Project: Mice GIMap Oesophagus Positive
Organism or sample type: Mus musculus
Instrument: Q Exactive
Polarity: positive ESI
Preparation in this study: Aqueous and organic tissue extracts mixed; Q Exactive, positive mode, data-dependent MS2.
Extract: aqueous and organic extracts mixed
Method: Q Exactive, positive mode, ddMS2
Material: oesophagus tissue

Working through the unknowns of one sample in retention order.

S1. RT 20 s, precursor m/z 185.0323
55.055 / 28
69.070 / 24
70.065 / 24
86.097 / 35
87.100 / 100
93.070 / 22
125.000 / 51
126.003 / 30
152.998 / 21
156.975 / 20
Tentative composition C5H10KN2O3+. Another ion of the same compound would help confirm this.

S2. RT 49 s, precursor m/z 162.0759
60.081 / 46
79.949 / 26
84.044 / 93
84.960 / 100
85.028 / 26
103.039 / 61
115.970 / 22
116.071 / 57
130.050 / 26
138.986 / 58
Ion C6H12NO4+, likely [M+H]+ of C6H11NO4; structure open.

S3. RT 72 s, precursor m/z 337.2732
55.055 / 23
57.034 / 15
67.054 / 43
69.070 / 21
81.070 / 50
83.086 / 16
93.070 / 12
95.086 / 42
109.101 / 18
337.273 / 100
By mass alone: 109.101 C8H13+, 95.086 C7H11+, 93.070 C7H9+, 83.086 C6H11+, 81.070 C6H9+, 69.070 C5H9+, 67.054 C5H7+, 57.034 C3H5O+, 55.055 C4H7+.

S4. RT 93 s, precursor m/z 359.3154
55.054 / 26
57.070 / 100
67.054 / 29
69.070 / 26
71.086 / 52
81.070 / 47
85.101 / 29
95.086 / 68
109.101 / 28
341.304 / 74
By mass alone: 109.101 C8H13+, 95.086 C7H11+, 85.101 C6H13+, 81.070 C6H9+, 71.086 C5H11+, 69.070 C5H9+, 67.054 C5H7+, 57.070 C4H9+, 55.054 C4H7+.

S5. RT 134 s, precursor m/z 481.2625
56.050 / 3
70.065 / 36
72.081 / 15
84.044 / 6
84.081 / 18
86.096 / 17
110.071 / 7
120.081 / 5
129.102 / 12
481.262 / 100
By mass alone: 129.102 C6H13N2O+, 120.081 C8H10N+, 110.071 C5H8N3+, 86.096 C5H12N+, 84.081 C5H10N+, 84.044 C4H6NO+, 72.081 C4H10N+, 70.065 C4H8N+, 56.050 C3H6N+. Possible markers: 110.071 (histidine immonium), 86.096 (leucine or isoleucine immonium), 84.081 (lysine or pipecolate immonium). Candidate ion formulas, none certain: C27H37N4O2S+ (score 0.20, explains 92%).

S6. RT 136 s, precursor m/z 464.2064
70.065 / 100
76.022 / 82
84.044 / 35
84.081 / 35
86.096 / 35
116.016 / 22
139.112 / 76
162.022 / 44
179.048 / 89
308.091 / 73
Likely 4-hydroxynonenal glutathione, CCCCCC(O)C(CC=O)SCC(NC(=O)CCC(N)C(=O)O)C(=O)NCC(=O)O or a close isomer (C19H33N3O8S, [M+H]+). Class: Carboxylic acids and derivatives. (p = 0.85).
Candidates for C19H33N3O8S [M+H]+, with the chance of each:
- GSHNA, CCCCCC1OC(O)CC1SCC(NC(=O)CCC(N)C(=O)O)C(=O)NCC(=O)O 0.30
- 4-hydroxynonenal glutathione, CCCCCC(O)C(CC=O)SCC(NC(=O)CCC(N)C(=O)O)C(=O)NCC(=O)O 0.29
- none of these 0.41
Assigned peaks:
- 70.065 C4H8N+
- 76.022 C2H6NS+
- 84.044 C4H6NO+
- 84.081 C5H10N+
- 86.096 C5H12N+
- 116.016 C4H6NOS+
- 139.112 C9H15O+
- 162.022 C5H8NO3S+
- 308.091 C10H18N3O6S+ loss of C9H16O2

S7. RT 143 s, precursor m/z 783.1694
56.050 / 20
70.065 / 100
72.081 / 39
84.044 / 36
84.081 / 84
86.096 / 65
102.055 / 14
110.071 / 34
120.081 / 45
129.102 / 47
By mass alone: 129.102 C6H13N2O+, 120.081 C8H10N+, 110.071 C5H8N3+, 102.055 C4H8NO2+, 86.096 C5H12N+, 84.081 C5H10N+, 84.044 C4H6NO+, 72.081 C4H10N+, 70.065 C4H8N+, 56.050 C3H6N+. Possible markers: 120.081 (phenylalanine immonium), 110.071 (histidine immonium), 86.096 (leucine or isoleucine immonium).

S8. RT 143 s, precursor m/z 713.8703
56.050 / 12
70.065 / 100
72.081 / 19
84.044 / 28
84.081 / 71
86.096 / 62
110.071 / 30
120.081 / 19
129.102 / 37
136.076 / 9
By mass alone: 136.076 C8H10NO+, 129.102 C6H13N2O+, 120.081 C8H10N+, 110.071 C5H8N3+, 86.096 C5H12N+, 84.081 C5H10N+, 84.044 C4H6NO+, 72.081 C4H10N+, 70.065 C4H8N+, 56.050 C3H6N+. Possible markers: 120.081 (phenylalanine immonium), 110.071 (histidine immonium), 86.096 (leucine or isoleucine immonium).

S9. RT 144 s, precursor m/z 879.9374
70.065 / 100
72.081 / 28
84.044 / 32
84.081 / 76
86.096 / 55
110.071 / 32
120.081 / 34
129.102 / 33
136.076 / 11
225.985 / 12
By mass alone: 136.076 C8H10NO+, 129.102 C6H13N2O+, 120.081 C8H10N+, 110.071 C5H8N3+, 86.096 C5H12N+, 84.081 C5H10N+, 84.044 C4H6NO+, 72.081 C4H10N+, 70.065 C4H8N+. Possible markers: 120.081 (phenylalanine immonium), 110.071 (histidine immonium), 86.096 (leucine or isoleucine immonium).

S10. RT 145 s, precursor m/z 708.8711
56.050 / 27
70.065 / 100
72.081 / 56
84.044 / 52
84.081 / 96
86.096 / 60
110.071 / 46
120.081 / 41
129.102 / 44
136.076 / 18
By mass alone: 136.076 C8H10NO+, 129.102 C6H13N2O+, 120.081 C8H10N+, 110.071 C5H8N3+, 86.096 C5H12N+, 84.081 C5H10N+, 84.044 C4H6NO+, 72.081 C4H10N+, 70.065 C4H8N+, 56.050 C3H6N+. Possible markers: 136.076 (tyrosine immonium), 120.081 (phenylalanine immonium), 110.071 (histidine immonium).

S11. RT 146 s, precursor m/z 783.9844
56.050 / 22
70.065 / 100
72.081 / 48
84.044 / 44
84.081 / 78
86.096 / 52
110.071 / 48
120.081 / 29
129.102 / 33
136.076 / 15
By mass alone: 136.076 C8H10NO+, 129.102 C6H13N2O+, 120.081 C8H10N+, 110.071 C5H8N3+, 86.096 C5H12N+, 84.081 C5H10N+, 84.044 C4H6NO+, 72.081 C4H10N+, 70.065 C4H8N+, 56.050 C3H6N+. Possible markers: 120.081 (phenylalanine immonium), 110.071 (histidine immonium), 86.096 (leucine or isoleucine immonium).

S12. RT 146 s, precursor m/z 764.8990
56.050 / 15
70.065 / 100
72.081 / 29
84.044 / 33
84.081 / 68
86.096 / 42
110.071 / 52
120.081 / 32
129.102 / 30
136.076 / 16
By mass alone: 136.076 C8H10NO+, 129.102 C6H13N2O+, 120.081 C8H10N+, 110.071 C5H8N3+, 86.096 C5H12N+, 84.081 C5H10N+, 84.044 C4H6NO+, 72.081 C4H10N+, 70.065 C4H8N+, 56.050 C3H6N+. Possible markers: 136.076 (tyrosine immonium), 120.081 (phenylalanine immonium), 110.071 (histidine immonium).

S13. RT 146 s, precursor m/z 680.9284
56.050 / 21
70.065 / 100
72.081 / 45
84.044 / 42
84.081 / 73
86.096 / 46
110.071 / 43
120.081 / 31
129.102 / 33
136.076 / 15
By mass alone: 136.076 C8H10NO+, 129.102 C6H13N2O+, 120.081 C8H10N+, 110.071 C5H8N3+, 86.096 C5H12N+, 84.081 C5H10N+, 84.044 C4H6NO+, 72.081 C4H10N+, 70.065 C4H8N+, 56.050 C3H6N+. Possible markers: 136.076 (tyrosine immonium), 120.081 (phenylalanine immonium), 110.071 (histidine immonium).

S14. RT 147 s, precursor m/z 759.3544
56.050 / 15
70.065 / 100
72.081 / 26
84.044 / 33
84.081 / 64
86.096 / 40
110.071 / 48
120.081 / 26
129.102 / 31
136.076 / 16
By mass alone: 136.076 C8H10NO+, 129.102 C6H13N2O+, 120.081 C8H10N+, 110.071 C5H8N3+, 86.096 C5H12N+, 84.081 C5H10N+, 84.044 C4H6NO+, 72.081 C4H10N+, 70.065 C4H8N+, 56.050 C3H6N+. Possible markers: 136.076 (tyrosine immonium), 120.081 (phenylalanine immonium), 110.071 (histidine immonium).

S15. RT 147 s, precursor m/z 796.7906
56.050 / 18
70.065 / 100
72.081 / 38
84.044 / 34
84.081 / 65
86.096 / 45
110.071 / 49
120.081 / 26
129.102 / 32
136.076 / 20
By mass alone: 136.076 C8H10NO+, 129.102 C6H13N2O+, 120.081 C8H10N+, 110.071 C5H8N3+, 86.096 C5H12N+, 84.081 C5H10N+, 84.044 C4H6NO+, 72.081 C4H10N+, 70.065 C4H8N+, 56.050 C3H6N+. Possible markers: 136.076 (tyrosine immonium), 120.081 (phenylalanine immonium), 110.071 (histidine immonium).

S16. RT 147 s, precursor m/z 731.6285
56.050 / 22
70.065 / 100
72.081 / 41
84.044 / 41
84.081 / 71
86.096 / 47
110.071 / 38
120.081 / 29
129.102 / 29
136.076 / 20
By mass alone: 136.076 C8H10NO+, 129.102 C6H13N2O+, 120.081 C8H10N+, 110.071 C5H8N3+, 86.096 C5H12N+, 84.081 C5H10N+, 84.044 C4H6NO+, 72.081 C4H10N+, 70.065 C4H8N+, 56.050 C3H6N+. Possible markers: 136.076 (tyrosine immonium), 120.081 (phenylalanine immonium), 110.071 (histidine immonium). Candidate ion formulas, none certain: C45H83N2O5+ (score 0.50, explains 93%).

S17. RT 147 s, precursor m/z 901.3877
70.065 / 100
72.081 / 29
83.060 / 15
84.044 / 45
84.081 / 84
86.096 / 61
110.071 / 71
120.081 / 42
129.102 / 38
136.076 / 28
By mass alone: 136.076 C8H10NO+, 129.102 C6H13N2O+, 120.081 C8H10N+, 110.071 C5H8N3+, 86.096 C5H12N+, 84.081 C5H10N+, 84.044 C4H6NO+, 83.060 C4H7N2+, 72.081 C4H10N+, 70.065 C4H8N+. Possible markers: 136.076 (tyrosine immonium), 120.081 (phenylalanine immonium), 110.071 (histidine immonium).

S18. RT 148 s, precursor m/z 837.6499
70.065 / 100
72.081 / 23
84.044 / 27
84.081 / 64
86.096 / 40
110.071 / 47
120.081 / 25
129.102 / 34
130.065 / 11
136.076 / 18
By mass alone: 136.076 C8H10NO+, 130.065 C9H8N+, 129.102 C6H13N2O+, 120.081 C8H10N+, 110.071 C5H8N3+, 86.096 C5H12N+, 84.081 C5H10N+, 84.044 C4H6NO+, 72.081 C4H10N+, 70.065 C4H8N+. Possible markers: 136.076 (tyrosine immonium), 120.081 (phenylalanine immonium), 110.071 (histidine immonium).

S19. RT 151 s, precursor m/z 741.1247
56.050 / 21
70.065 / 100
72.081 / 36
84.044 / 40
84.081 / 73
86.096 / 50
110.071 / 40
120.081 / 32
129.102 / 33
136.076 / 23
By mass alone: 136.076 C8H10NO+, 129.102 C6H13N2O+, 120.081 C8H10N+, 110.071 C5H8N3+, 86.096 C5H12N+, 84.081 C5H10N+, 84.044 C4H6NO+, 72.081 C4H10N+, 70.065 C4H8N+, 56.050 C3H6N+. Possible markers: 136.076 (tyrosine immonium), 120.081 (phenylalanine immonium), 110.071 (histidine immonium).

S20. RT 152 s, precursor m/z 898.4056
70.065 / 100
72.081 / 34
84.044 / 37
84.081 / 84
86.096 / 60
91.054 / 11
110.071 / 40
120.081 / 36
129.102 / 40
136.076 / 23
By mass alone: 136.076 C8H10NO+, 129.102 C6H13N2O+, 120.081 C8H10N+, 110.071 C5H8N3+, 91.054 C7H7+, 86.096 C5H12N+, 84.081 C5H10N+, 84.044 C4H6NO+, 72.081 C4H10N+, 70.065 C4H8N+. Possible markers: 136.076 (tyrosine immonium), 120.081 (phenylalanine immonium), 110.071 (histidine immonium).

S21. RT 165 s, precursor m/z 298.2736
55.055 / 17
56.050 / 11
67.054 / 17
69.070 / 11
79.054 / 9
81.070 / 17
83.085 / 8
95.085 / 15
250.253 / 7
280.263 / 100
A weak lead: SPB 18:2;O2, C18H35NO2, [M+H]+. (p = 0.51).
Assigned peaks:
- 55.055 C4H7+
- 56.050 C3H6N+
- 67.054 C5H7+
- 69.070 C5H9+
- 79.054 C6H7+
- 81.070 C6H9+
- 83.085 C6H11+
- 95.085 C7H11+
- 250.253 C17H32N+ loss of CH4O2
- 280.263 C18H34NO+ loss of H2O

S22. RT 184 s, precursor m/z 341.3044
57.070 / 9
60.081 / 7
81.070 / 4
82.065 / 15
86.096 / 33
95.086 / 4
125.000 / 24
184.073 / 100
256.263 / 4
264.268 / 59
By mass alone: 86.096 C5H12N+, 82.065 C5H8N+, 60.081 C3H10N+, 57.070 C4H9+.

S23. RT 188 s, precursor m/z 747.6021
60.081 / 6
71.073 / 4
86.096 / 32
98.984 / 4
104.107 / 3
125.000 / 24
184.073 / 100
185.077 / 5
By mass alone: 86.096 C5H12N+, 60.081 C3H10N+. Candidate ion formulas, none certain: C41H84N2O7P+ (score 0.29, explains 96%).

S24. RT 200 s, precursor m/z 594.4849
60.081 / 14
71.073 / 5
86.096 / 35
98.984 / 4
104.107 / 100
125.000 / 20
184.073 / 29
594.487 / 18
Probably LPC O-24:0, C32H68NO6P, as [M+H]+. (p = 0.78).
Assigned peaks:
- 60.081 C3H10N+
- 86.096 C5H12N+
- 104.107 C5H14NO+
- 125.000 C2H6O4P+
- 184.073 C5H15NO4P+
- 594.487 C32H69NO6P+ precursor

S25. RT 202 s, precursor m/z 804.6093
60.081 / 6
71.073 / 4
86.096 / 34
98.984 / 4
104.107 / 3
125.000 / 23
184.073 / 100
Ion C44H87NO9P+, likely [M+H]+ of C44H86NO9P; structure open. Class: Glycerophospholipids. (p = 0.74).
Assigned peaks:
- 60.081 C3H10N+
- 86.096 C5H12N+
- 98.984 H4O4P+
- 125.000 C2H6O4P+
- 184.073 C5H15NO4P+

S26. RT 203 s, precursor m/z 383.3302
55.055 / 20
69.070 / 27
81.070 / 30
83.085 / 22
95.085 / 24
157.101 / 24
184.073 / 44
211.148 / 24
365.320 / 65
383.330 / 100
Neutral losses: H2O to 365.320. By mass alone: 157.101 C12H13+, 95.085 C7H11+, 83.085 C6H11+, 81.070 C6H9+, 69.070 C5H9+, 55.055 C4H7+.

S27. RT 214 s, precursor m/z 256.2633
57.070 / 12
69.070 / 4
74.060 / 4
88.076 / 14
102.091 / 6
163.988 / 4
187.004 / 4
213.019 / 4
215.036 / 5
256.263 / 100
Likely Palmitamide, CCCCCCCCCCCCCCCC(N)=O or a close isomer (C16H33NO, [M+H]+). Class: Fatty Acyls. (p = 0.82).
Candidates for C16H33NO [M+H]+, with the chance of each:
- Palmitamide, CCCCCCCCCCCCCCCC(N)=O 0.82
- none of these 0.18
Assigned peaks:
- 57.070 C4H9+ loss of C12H25NO
- 69.070 C5H9+ loss of C11H25NO
- 74.060 C3H8NO+ loss of C13H26
- 88.076 C4H10NO+ loss of C12H24
- 102.091 C5H12NO+ loss of C11H22
- 256.263 C16H34NO+ precursor

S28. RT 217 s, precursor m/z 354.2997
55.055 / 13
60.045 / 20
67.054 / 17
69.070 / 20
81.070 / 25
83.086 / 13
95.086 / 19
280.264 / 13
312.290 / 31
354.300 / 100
Ion C21H40NO3+, likely [M+H]+ of C21H39NO3; structure open. Class: Fatty Acyls. (p = 0.75).
Candidates, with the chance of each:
- methyl 10-acetamido-9-hydroxyoctadecanoate, CCCCCCCCC(NC(C)=O)C(O)CCCCCCCC(=O)OC as [M+H-H2O]+ 0.18
- CCCCCCCCC1N=C(C)OC1CCCCCCCC(=O)OC as [M+H]+ 0.08
- methyl 8-[(2S,3R)-1-acetyl-3-octylaziridin-2-yl]octanoate, CCCCCCCCC1C(CCCCCCCC(=O)OC)N1C(C)=O as [M+H]+ 0.07
- CCCCCCCCC1OC(C)=NC1CCCCCCCC(=O)OC as [M+H]+ 0.06
- none of these 0.61
Assigned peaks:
- 55.055 C4H7+
- 60.045 C2H6NO+
- 67.054 C5H7+
- 69.070 C5H9+
- 81.070 C6H9+
- 83.086 C6H11+
- 95.086 C7H11+
- 280.264 C18H34NO+ loss of C3H6O2
- 312.290 C19H38NO2+ loss of C2H2O
- 354.300 C21H40NO3+ precursor

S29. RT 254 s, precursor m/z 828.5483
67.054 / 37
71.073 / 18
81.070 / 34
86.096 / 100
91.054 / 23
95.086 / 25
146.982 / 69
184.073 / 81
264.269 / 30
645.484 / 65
Ion C46H80NNaO8P+, likely [M+Na]+ of C46H80NO8P; structure open. Class: Glycerophospholipids. (p = 0.83).
Assigned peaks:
- 67.054 C5H7+
- 81.070 C6H9+
- 86.096 C5H12N+
- 91.054 C7H7+
- 95.086 C7H11+
- 146.982 C2H5NaO4P+
- 264.269 C18H34N+

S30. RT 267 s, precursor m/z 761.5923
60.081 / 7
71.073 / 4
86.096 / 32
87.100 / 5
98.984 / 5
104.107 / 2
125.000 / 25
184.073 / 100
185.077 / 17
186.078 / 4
By mass alone: 86.096 C5H12N+, 60.081 C3H10N+.

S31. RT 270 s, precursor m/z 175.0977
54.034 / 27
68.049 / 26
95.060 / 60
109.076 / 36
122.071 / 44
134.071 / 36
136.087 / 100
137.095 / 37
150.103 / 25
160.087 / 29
Composition C9H11N4+; not identified further. A better scan would help confirm this. (p = 0.96).
Assigned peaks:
- 54.034 C3H4N+ loss of C6H7N3
- 68.049 C4H6N+ loss of C5H5N3
- 95.060 C5H7N2+ loss of C4H4N2
- 109.076 C6H9N2+ loss of C3H2N2
- 122.071 C6H8N3+ loss of C3H3N
- 134.071 C7H8N3+ loss of C2H3N
- 136.087 C7H10N3+ loss of C2HN

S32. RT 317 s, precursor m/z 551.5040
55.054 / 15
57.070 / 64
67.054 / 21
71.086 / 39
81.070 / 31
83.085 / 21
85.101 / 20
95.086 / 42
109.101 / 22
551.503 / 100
Tentative composition C35H67O4+.
Assigned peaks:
- 55.054 C4H7+
- 57.070 C4H9+
- 67.054 C5H7+
- 71.086 C5H11+
- 81.070 C6H9+
- 83.085 C6H11+
- 85.101 C6H13+
- 95.086 C7H11+
- 109.101 C8H13+
- 551.503 C35H67O4+ precursor

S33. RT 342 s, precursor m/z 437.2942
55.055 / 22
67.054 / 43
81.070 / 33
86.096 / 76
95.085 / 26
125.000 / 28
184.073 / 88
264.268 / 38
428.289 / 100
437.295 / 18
By mass alone: 95.085 C7H11+, 86.096 C5H12N+, 81.070 C6H9+, 67.054 C5H7+, 55.055 C4H7+.

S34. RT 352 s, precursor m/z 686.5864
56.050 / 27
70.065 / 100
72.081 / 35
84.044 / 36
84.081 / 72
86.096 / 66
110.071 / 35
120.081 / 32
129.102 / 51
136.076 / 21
By mass alone: 136.076 C8H10NO+, 129.102 C6H13N2O+, 120.081 C8H10N+, 110.071 C5H8N3+, 86.096 C5H12N+, 84.081 C5H10N+, 84.044 C4H6NO+, 72.081 C4H10N+, 70.065 C4H8N+, 56.050 C3H6N+. Possible markers: 136.076 (tyrosine immonium), 120.081 (phenylalanine immonium), 110.071 (histidine immonium).
